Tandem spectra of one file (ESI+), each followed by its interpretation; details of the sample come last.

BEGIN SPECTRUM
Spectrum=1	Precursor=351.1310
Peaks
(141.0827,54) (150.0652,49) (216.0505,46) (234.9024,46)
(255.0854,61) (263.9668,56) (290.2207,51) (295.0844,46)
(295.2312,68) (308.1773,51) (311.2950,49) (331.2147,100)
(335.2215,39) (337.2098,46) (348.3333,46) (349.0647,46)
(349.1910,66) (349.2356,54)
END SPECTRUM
Tentative composition C18H20N2NaO4+. Another ion of the same compound would help confirm this. RT 344 s.

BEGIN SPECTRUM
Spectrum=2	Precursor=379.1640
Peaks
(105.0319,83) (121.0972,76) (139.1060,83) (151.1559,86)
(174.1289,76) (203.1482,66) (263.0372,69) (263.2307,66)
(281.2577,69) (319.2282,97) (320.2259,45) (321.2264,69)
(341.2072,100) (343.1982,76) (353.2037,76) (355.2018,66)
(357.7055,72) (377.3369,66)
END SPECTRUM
Tentative composition C20H24N2NaO4+. Another ion of the same compound would help confirm this. RT 384 s.

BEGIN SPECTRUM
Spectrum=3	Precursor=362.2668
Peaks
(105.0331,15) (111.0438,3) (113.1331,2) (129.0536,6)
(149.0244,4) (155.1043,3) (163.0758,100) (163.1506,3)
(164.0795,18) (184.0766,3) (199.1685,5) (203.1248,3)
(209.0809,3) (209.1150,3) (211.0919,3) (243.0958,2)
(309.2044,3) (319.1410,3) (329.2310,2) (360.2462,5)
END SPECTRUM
Tentative composition C22H36NO3+. RT 309 s.
Assigned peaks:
- m/z 105.0331 C7H5O+
- m/z 129.0536 C6H9O3+
- m/z 163.0758 C10H11O2+
- m/z 199.1685 C12H23O2+

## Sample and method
Organism: Homo sapiens
Instrument: maXis
Preparation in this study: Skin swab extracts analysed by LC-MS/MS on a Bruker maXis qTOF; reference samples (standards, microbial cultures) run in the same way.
Material: skin swab
Project: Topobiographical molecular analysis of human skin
